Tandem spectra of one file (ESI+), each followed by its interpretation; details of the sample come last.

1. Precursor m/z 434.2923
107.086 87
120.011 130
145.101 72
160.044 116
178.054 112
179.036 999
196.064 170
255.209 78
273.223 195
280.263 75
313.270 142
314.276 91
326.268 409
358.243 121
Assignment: [M+H]+ of C22H43NO5S; a weak lead is CCCCCCCCCCCCCCCC(=O)NC(CSCC(O)CO)C(=O)O or something close to it. Class: Carboxylic acids and derivatives. tR 415 s.
Peak assignments: 107.086 C8H11+; 120.011 C3H6NO2S+; 145.101 C11H13+; 179.036 C6H11O4S+; 196.064 C6H14NO4S+; 255.209 C19H27+; 273.223 C16H33OS+; 280.263 C18H34NO+; 326.268 C19H36NO3+
Possible structures for C22H43NO5S [M+H]+ (probability): CCCCCCCCCCCCCCCC(=O)NC(CSCC(O)CO)C(=O)O, p=0.64; CCCCCCCCCCCCCCCC(=O)NC(CSC(CO)CO)C(=O)O, p=0.05; other, p=0.31

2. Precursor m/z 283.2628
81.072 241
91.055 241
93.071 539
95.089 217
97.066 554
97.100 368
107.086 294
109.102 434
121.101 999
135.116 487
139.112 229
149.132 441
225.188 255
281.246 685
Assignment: Ion formula C18H35O2+; adduct and structure open. tR 424 s.
Peak assignments: 91.055 C7H7+; 93.071 C7H9+; 107.086 C8H11+; 109.102 C8H13+; 121.101 C9H13+; 135.116 C10H15+; 139.112 C9H15O+; 149.132 C11H17+

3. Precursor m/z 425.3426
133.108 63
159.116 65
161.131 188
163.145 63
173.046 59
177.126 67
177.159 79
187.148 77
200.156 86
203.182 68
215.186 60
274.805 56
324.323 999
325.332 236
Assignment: Ion formula probably C29H45O2+. A better scan would help confirm this. Much of the strong signal is not assigned to this ion. tR 431 s.

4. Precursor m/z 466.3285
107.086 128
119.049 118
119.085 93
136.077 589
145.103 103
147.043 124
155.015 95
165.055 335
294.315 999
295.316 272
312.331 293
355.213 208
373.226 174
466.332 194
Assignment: Likely the lipid LPE O-18:1 (C23H48NO6P, [M+H]+). A better scan would help confirm this. tR 434 s.
Peak assignments: 107.086 C8H11+; 119.049 C8H7O+; 119.085 C9H11+; 165.055 C9H9O3+; 294.315 C20H40N+; 466.332 C23H49NO6P+ precursor

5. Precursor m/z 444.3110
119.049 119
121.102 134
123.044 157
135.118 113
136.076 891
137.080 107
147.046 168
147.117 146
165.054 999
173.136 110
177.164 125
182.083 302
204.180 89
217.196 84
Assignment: C27H42NO4+; most likely C27H41NO4 as [M+H]+. No structure assigned. Class: Carboxylic acids and derivatives. tR 437 s.
Peak assignments: 119.049 C8H7O+; 121.102 C9H13+; 123.044 C7H7O2+; 136.076 C8H10NO+; 147.117 C11H15+; 165.054 C9H9O3+; 177.164 C13H21+; 217.196 C16H25+

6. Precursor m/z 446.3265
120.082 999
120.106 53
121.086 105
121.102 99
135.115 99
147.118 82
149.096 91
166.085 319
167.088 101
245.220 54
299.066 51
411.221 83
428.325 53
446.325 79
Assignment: Ion formula C27H44NO4+; adduct and structure open. tR 413 s.

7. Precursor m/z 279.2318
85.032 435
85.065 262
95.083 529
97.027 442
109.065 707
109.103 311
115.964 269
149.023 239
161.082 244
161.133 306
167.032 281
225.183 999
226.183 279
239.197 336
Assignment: Ion formula probably C18H31O2+. Much of the strong signal is not assigned to this ion. tR 421 s.

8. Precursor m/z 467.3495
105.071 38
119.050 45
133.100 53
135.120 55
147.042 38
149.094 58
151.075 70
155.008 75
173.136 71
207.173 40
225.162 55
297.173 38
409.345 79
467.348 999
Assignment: Ion formula probably C29H48NaO3+. Another ion of the same compound would help confirm this. tR 418 s.

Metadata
Species: Mus musculus
MS platform: impact
Material: caecum tissue
Health: healthy
Method: C18 RP-UHPLC, Bruker Maxis Impact, positive ESI
Extract: methanol-water (1:1)
Dataset: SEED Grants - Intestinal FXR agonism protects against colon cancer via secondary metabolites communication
